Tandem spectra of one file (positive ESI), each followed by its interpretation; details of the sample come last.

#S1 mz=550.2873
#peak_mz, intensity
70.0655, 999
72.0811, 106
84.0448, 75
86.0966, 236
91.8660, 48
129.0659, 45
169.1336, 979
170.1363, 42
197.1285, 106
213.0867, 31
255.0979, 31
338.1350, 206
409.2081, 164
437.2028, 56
Fragments: 169.1336 C9H17N2O+, 70.0655 C4H8N+. C26H40N5O8+; most likely C26H39N5O8 as [M+H]+. No structure assigned. Confidence 0.84. RT = 3.2 min

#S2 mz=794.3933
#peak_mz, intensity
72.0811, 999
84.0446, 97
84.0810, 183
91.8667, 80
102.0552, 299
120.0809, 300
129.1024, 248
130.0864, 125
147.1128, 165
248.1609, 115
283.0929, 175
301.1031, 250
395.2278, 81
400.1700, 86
Fragment formulas: 301.1031 C12H17N2O7+, 120.0809 C8H10N+, 102.0552 C4H8NO2+, 72.0811 C4H10N+. C36H56N7O13+; most likely C36H55N7O13 as [M+H]+. No structure assigned. Likely class: Carboxylic acids and derivatives. Confidence 0.90. RT = 3.1 min

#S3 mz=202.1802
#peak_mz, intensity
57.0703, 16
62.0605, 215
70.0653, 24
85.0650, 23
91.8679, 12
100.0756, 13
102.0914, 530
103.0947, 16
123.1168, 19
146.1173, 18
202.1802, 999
Fragment formulas: 102.0914 C5H12NO+, 62.0605 C2H8NO+. [M+H]+ of C11H23NO2; best candidate, uncertain: 4-Hydroxy-1-(2-hydroxyethyl)-2,2,6,6-tetramethylpiperidine, CC1(C)CC(O)CC(C)(C)N1CCO. Confidence 0.51. RT = 2.8 min.
Structure candidates for C11H23NO2 [M+H]+, most likely first: 4-Hydroxy-1-(2-hydroxyethyl)-2,2,6,6-tetramethylpiperidine, CC1(C)CC(O)CC(C)(C)N1CCO (51%); 1-(2-hydroxyethyl)-2,2,5,6-tetramethylpiperidin-4-ol, CC1C(O)CC(C)(C)N(CCO)C1C (4%); 1-(2-hydroxyethyl)-2,2,5,5-tetramethylpiperidin-4-ol, CC1(C)CN(CCO)C(C)(C)CC1O (4%); not listed (41%)

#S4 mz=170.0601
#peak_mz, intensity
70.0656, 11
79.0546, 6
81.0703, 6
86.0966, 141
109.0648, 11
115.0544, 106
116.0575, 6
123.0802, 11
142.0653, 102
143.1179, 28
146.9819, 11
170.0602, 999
Neutral losses: CO to 142.0653. The ion is C11H8NO+. Confidence 1.00. RT = 3.2 min.
Structure candidates for C11H9NO2 [M+H-H2O]+, most likely first: Indoleacrylic acid, O=C(O)C=Cc1c[nH]c2ccccc12 (30%); 3-amino-2-naphthoic acid, Nc1cc2ccccc2cc1C(=O)O (12%); not listed (58%)

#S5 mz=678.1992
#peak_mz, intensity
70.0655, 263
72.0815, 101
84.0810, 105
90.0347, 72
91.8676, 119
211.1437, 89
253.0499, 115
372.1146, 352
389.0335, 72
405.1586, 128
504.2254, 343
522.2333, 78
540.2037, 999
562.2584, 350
Low-mass fragments fit 84.0810 C5H10N+, 70.0655 C4H8N+. Possible markers: 70.0655 (proline immonium). RT = 2.5 min

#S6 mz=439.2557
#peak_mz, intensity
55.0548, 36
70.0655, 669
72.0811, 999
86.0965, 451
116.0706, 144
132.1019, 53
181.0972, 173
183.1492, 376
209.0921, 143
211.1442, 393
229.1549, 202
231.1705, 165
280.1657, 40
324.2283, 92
C21H35N4O6+; most likely C21H34N4O6 as [M+H]+. No structure assigned. This ion alone may not settle the call. Confidence 0.82. RT = 3.1 min

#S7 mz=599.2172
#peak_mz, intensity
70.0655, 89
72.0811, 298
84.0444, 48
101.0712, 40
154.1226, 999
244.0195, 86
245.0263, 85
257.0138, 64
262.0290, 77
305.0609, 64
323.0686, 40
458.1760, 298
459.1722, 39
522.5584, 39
Low-mass fragments fit 154.1226 C9H16NO+, 72.0811 C4H10N+, 70.0655 C4H8N+. RT = 2.4 min

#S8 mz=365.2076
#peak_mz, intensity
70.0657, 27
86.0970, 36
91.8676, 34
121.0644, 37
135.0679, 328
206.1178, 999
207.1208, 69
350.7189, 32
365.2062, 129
C19H29N2O5+; most likely C19H28N2O5 as [M+H]+. No structure assigned. Likely class: Carboxylic acids and derivatives. Confidence 0.78. RT = 2.6 min

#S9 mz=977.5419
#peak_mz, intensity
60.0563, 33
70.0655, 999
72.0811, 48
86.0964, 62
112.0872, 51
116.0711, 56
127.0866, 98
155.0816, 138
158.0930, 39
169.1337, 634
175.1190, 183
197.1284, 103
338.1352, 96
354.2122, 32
Main product ions: 197.1284 C10H17N2O2+, 175.1190 C6H15N4O2+, 169.1337 C9H17N2O+, 155.0816 C7H11N2O2+, 127.0866 C6H11N2O+, 70.0655 C4H8N+. Ion formula probably C44H73N12O13+. Confidence 0.56. RT = 3.0 min

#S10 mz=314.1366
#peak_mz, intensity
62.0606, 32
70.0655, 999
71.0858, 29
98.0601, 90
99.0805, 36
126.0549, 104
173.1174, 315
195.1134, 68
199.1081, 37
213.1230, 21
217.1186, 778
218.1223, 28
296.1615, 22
Ion formula probably C13H25KNO5+. This ion alone may not settle the call. Confidence 0.73. RT = 2.6 min

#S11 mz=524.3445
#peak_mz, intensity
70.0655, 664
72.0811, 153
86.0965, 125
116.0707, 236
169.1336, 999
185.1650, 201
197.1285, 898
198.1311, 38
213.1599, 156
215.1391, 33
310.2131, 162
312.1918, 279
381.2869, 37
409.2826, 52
Peaks explained: 312.1918 C15H26N3O4+, 197.1285 C10H17N2O2+, 185.1650 C10H21N2O+, 169.1336 C9H17N2O+, 116.0707 C5H10NO2+, 70.0655 C4H8N+. [M+H]+ of C26H45N5O6; a weak lead is CC(C)CC(NC(=O)C(N)C(C)C)C(=O)N1CCCC1C(=O)NC(C(=O)N1CCCC1C(=O)O)C(C)C or something close to it. Likely class: Polypeptides. Confidence 0.61. RT = 3.0 min.
Structure candidates for C26H45N5O6 [M+H]+, most likely first: CC(C)CC(NC(=O)C(N)C(C)C)C(=O)N1CCCC1C(=O)NC(C(=O)N1CCCC1C(=O)O)C(C)C (61%); CCC(C)C(NC(=O)C(N)C(C)C)C(=O)N1CCCC1C(=O)NC(C(=O)N1CCCC1C(=O)O)C(C)C (in silico) (3%); not listed (36%)

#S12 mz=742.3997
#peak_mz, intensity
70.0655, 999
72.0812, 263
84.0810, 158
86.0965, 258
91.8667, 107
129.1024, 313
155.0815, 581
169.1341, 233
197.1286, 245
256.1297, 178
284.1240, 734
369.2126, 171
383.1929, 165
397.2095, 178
Peaks explained: 284.1240 C12H18N3O5+, 70.0655 C4H8N+. [M+H]+ of C33H55N7O12; a weak lead is CCC(C)C(NC(=O)C(CCC(=O)O)NC(=O)CNC(=O)C1CCCN1C(=O)C(N)C(C)C)C(=O)NC(C(=O)NC(CCC(=O)O)C(=O)O)C(C)C or something close to it. Confidence 0.51. RT = 2.6 min.
Structure candidates for C33H55N7O12 [M+H]+, most likely first: CCC(C)C(NC(=O)C(CCC(=O)O)NC(=O)CNC(=O)C1CCCN1C(=O)C(N)C(C)C)C(=O)NC(C(=O)NC(CCC(=O)O)C(=O)O)C(C)C (43%); CC(C)CC(NC(=O)C(CCC(=O)O)NC(=O)CNC(=O)C1CCCN1C(=O)C(N)C(C)C)C(=O)NC(C(=O)NC(CCC(=O)O)C(=O)O)C(C)C (in silico) (3%); not listed (54%)

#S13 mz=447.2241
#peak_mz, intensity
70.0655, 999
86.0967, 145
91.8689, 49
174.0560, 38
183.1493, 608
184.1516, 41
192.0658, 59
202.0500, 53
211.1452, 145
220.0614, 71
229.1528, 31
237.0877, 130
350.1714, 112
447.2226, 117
Ion formula probably C22H31N4O6+. This spectrum alone may not be enough to confirm it. Confidence 0.69. RT = 2.9 min.
Structure candidates for C22H30N4O6 [M+H]+, most likely first: CCC(C)C(N)C(=O)NC(Cc1c[nH]c2ccccc12)C(=O)NC(CCC(=O)O)C(=O)O (20%); CC(C)CC(N)C(=O)NC(Cc1c[nH]c2ccccc12)C(=O)NC(CCC(=O)O)C(=O)O (3%); not listed (77%)

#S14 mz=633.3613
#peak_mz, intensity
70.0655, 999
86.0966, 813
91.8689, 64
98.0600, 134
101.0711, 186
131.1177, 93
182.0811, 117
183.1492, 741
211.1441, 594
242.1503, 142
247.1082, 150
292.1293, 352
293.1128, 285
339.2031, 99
[M+H]+ of C31H48N6O8; a weak lead is CCC(C)C(N)C(=O)N1CCCC1C(=O)NC(C(=O)NC(CCC(N)=O)C(=O)NC(Cc1ccc(O)cc1)C(=O)O)C(C)CC or something close to it. Confidence 0.52. RT = 2.9 min

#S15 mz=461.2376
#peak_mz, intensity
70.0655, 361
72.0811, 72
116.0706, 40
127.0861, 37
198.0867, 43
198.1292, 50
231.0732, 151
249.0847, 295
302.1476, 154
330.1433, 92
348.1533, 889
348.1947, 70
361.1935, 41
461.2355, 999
Fragments: 348.1533 C15H23N3NaO5+, 302.1476 C14H21N3NaO3+, 249.0847 C10H14N2NaO4+, 70.0655 C4H8N+. C21H34N4NaO6+; most likely C21H34N4O6 as [M+Na]+. No structure assigned. Confidence 0.84. RT = 3.1 min.
Structure candidates for C21H34N4O6 [M+Na]+, most likely first: CCC(C)C(NC(=O)C(NC(=O)C1CCCN1C(=O)C1CCC(=O)N1)C(C)C)C(=O)O (in silico) (6%); CC(C)CC(NC(=O)C(NC(=O)C1CCCN1C(=O)C1CCC(=O)N1)C(C)C)C(=O)O (in silico) (5%); not listed (89%)

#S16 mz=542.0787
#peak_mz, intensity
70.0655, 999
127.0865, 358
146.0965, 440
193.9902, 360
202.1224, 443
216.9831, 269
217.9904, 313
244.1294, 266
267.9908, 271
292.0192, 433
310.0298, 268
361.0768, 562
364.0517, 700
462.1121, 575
Neutral losses: HPO3 to 462.1121. Low-mass fragments fit 146.0965 C10H12N+, 127.0865 C6H11N2O+, 70.0655 C4H8N+. Possible markers: 70.0655 (proline immonium). RT = 2.7 min

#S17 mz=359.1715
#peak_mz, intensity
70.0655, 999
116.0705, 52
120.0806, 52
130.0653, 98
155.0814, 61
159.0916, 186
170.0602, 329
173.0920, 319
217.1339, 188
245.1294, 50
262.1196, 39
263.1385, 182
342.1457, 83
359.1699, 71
Assigned ions: 170.0602 C11H8NO+, 70.0655 C4H8N+. [M+H]+ of C18H22N4O4; a weak lead is NC(Cc1c[nH]c2ccccc12)C(=O)N1CCCC1C(=O)NCC(=O)O or something close to it. Confidence 0.52. RT = 2.4 min.
Structure candidates for C18H22N4O4 [M+H]+, most likely first: NC(Cc1c[nH]c2ccccc12)C(=O)N1CCCC1C(=O)NCC(=O)O (35%); not listed (65%)

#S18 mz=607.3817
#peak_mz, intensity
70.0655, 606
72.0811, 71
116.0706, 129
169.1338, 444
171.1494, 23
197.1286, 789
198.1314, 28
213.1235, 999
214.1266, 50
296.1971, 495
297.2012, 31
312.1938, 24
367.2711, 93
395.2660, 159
Peaks explained: 395.2660 C20H35N4O4+, 296.1971 C15H26N3O3+, 213.1235 C10H17N2O3+, 197.1286 C10H17N2O2+, 169.1338 C9H17N2O+, 70.0655 C4H8N+. [M+H]+ of C30H50N6O7; a weak lead is CC(C)C(NC(=O)C1CCCN1)C(=O)NC(C(=O)NC(C(=O)N1CCCC1C(=O)N1CCCC1C(=O)O)C(C)C)C(C)C or something close to it. Likely class: Polypeptides. Confidence 0.62. RT = 2.7 min.
Structure candidates for C30H50N6O7 [M+H]+, most likely first: CC(C)C(NC(=O)C1CCCN1)C(=O)NC(C(=O)NC(C(=O)N1CCCC1C(=O)N1CCCC1C(=O)O)C(C)C)C(C)C (62%); not listed (38%)

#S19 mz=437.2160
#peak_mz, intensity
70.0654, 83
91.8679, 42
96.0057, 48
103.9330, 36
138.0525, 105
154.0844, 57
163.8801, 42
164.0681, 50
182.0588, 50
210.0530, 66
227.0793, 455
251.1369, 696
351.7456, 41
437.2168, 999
[M+Na]+ of C22H30N4O4; a weak lead is CCC(C)C(NC(=O)C1CCCN1)C(=O)NC(Cc1c[nH]c2ccccc12)C(=O)O or something close to it. This ion alone may not settle the call. Confidence 0.52. RT = 3.2 min

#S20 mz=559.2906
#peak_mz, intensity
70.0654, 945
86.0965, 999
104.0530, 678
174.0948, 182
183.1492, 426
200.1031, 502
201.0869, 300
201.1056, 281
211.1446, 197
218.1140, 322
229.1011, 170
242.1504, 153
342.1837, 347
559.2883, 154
Main product ions: 200.1031 C8H14N3O3+, 104.0530 C4H10NS+, 86.0965 C5H12N+, 70.0654 C4H8N+. [M+H]+ of C24H42N6O7S; a weak lead is CCC(C)C(NC(=O)C1CCCN1C(=O)C(N)CCSC)C(=O)NC(CCC(N)=O)C(=O)NC(C)C(=O)O or something close to it. Likely class: Polypeptides. Confidence 0.52. RT = 2.5 min.
Structure candidates for C24H42N6O7S [M+H]+, most likely first: CCC(C)C(NC(=O)C1CCCN1C(=O)C(N)CCSC)C(=O)NC(CCC(N)=O)C(=O)NC(C)C(=O)O (28%); not listed (72%)

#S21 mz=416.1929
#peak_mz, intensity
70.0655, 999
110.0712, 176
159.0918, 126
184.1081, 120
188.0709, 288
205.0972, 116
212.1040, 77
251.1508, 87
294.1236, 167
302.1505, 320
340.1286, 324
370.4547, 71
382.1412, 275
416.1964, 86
Peaks explained: 340.1286 C18H18N3O4+, 302.1505 C16H20N3O3+, 188.0709 C11H10NO2+, 70.0655 C4H8N+. [M+H]+ of C20H25N5O5; a weak lead is NC(=O)CC(N)C(=O)N1CCCC1C(=O)NC(Cc1c[nH]c2ccccc12)C(=O)O or something close to it. Likely class: Carboxylic acids and derivatives. Confidence 0.68. RT = 2.4 min.
Structure candidates for C20H25N5O5 [M+H]+, most likely first: NC(=O)CC(N)C(=O)N1CCCC1C(=O)NC(Cc1c[nH]c2ccccc12)C(=O)O (68%); not listed (32%)

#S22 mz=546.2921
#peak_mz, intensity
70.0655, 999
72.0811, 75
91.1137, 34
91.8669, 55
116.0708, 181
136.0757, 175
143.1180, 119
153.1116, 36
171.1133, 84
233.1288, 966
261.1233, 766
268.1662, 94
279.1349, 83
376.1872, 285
Peaks explained: 376.1872 C19H26N3O5+, 261.1233 C14H17N2O3+, 233.1288 C13H17N2O2+, 136.0757 C8H10NO+, 116.0708 C5H10NO2+, 70.0655 C4H8N+. [M+H]+ of C27H39N5O7; a weak lead is CC(N)C(=O)NC(C(=O)N1CCCC1C(=O)NC(Cc1ccc(O)cc1)C(=O)N1CCCC1C(=O)O)C(C)C or something close to it. Likely class: Polypeptides. Confidence 0.57. RT = 2.7 min.
Structure candidates for C27H39N5O7 [M+H]+, most likely first: CC(N)C(=O)NC(C(=O)N1CCCC1C(=O)NC(Cc1ccc(O)cc1)C(=O)N1CCCC1C(=O)O)C(C)C (57%); not listed (43%)

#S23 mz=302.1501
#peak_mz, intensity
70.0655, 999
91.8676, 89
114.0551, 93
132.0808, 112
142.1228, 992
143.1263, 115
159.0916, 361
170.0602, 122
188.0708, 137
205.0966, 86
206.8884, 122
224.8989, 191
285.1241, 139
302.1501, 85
Neutral losses: NH3 to 285.1241. Main product ions: 159.0916 C10H11N2+, 142.1228 C8H16NO+, 70.0655 C4H8N+. Likely trp-pro, NC(Cc1c[nH]c2ccccc12)C(=O)N1CCCC1C(=O)O or a close isomer (C16H19N3O3, [M+H]+). Likely class: Carboxylic acids and derivatives. Confidence 0.90. RT = 2.6 min.
Structure candidates for C16H19N3O3 [M+H]+, most likely first: trp-pro, NC(Cc1c[nH]c2ccccc12)C(=O)N1CCCC1C(=O)O (90%); not listed (10%)

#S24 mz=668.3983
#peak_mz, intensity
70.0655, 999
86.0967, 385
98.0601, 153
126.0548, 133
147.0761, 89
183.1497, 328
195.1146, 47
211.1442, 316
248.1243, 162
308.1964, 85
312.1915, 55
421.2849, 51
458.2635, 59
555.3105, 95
Assigned ions: 248.1243 C9H18N3O5+, 211.1442 C11H19N2O2+, 183.1497 C10H19N2O+, 98.0601 C5H8NO+, 86.0967 C5H12N+, 70.0655 C4H8N+. [M+H]+ of C31H53N7O9; a weak lead is CCC(C)C(N)C(=O)N1CCCC1C(=O)N1CCCC1C(=O)NC(CC(C)C)C(=O)NC(C(=O)NC(CCC(N)=O)C(=O)O)C(C)O or something close to it. Likely class: Polypeptides. Confidence 0.52. RT = 2.8 min.
Structure candidates for C31H53N7O9 [M+H]+, most likely first: CCC(C)C(N)C(=O)N1CCCC1C(=O)N1CCCC1C(=O)NC(CC(C)C)C(=O)NC(C(=O)NC(CCC(N)=O)C(=O)O)C(C)O (20%); not listed (80%)

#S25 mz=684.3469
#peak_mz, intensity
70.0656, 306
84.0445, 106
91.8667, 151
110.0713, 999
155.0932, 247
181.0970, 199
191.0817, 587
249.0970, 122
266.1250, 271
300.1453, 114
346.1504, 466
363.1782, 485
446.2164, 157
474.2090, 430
Assigned ions: 474.2090 C21H28N7O6+, 363.1782 C16H23N6O4+, 266.1250 C11H16N5O3+, 191.0817 C10H11N2O2+, 110.0713 C5H8N3+, 70.0656 C4H8N+. Ion formula probably C32H46N9O8+. Confidence 0.64. RT = 2.6 min

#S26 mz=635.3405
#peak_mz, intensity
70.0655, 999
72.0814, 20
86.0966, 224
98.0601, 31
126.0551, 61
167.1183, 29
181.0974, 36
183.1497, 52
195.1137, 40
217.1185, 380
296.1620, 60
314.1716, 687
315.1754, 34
Assigned ions: 314.1716 C14H24N3O5+, 217.1185 C9H17N2O4+, 86.0966 C5H12N+, 70.0655 C4H8N+. Ion formula probably C30H47N6O9+. Confidence 0.89. RT = 2.8 min

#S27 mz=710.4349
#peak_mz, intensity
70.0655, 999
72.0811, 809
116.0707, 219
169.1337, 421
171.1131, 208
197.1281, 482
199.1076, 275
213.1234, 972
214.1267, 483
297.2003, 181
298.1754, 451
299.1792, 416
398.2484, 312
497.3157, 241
Low-mass fragments fit 171.1131 C8H15N2O2+, 169.1337 C9H17N2O+, 116.0707 C5H10NO2+, 72.0811 C4H10N+, 70.0655 C4H8N+. Possible markers: 70.0655 (proline immonium). RT = 2.9 min

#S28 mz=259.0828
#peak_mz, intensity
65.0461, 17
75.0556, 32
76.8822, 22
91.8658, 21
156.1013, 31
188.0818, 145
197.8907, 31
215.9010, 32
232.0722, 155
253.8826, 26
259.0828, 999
Neutral losses: HCN to 232.0722. C12H11N4O3+; most likely C12H10N4O3 as [M+H]+. No structure assigned. Likely class: Pteridines and derivatives. A better scan would help confirm this. Confidence 0.91. RT = 2.4 min.
Structure candidates for C12H10N4O3 [M+H]+, most likely first: 8-methoxy-7-methyl-1H-benzo[g]pteridine-2,4-dione, COc1cc2nc3[nH]c(=O)[nH]c(=O)c3nc2cc1C (9%); 11-hydroxylumichrome, Cc1cc2nc3[nH]c(=O)[nH]c(=O)c3nc2cc1CO (6%); not listed (85%)

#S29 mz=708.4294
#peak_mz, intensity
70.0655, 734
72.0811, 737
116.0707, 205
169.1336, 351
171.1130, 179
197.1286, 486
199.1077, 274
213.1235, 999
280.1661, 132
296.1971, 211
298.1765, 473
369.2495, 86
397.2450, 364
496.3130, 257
Fragment formulas: 397.2450 C19H33N4O5+, 298.1765 C14H24N3O4+, 213.1235 C10H17N2O3+, 197.1286 C10H17N2O2+, 72.0811 C4H10N+, 70.0655 C4H8N+. [M+H]+ of C34H57N7O9; a weak lead is CC(C)C(NC(=O)C(NC(=O)C1CCCN1C(=O)C(N)C(C)O)C(C)C)C(=O)NC(C(=O)N1CCCC1C(=O)N1CCCC1C(=O)O)C(C)C or something close to it. Likely class: Polypeptides. Confidence 0.54. RT = 2.8 min.
Structure candidates for C34H57N7O9 [M+H]+, most likely first: CC(C)C(NC(=O)C(NC(=O)C1CCCN1C(=O)C(N)C(C)O)C(C)C)C(=O)NC(C(=O)N1CCCC1C(=O)N1CCCC1C(=O)O)C(C)C (54%); not listed (46%)

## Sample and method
Source: Pseudomonas psychrophila
MS platform: Q Exactive
Preparation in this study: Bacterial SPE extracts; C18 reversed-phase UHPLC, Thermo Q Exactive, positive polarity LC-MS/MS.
Treatment: 3 mM iron added
Dose: 3 mM
Method: C18 RP, positive, Q Exactive
Project: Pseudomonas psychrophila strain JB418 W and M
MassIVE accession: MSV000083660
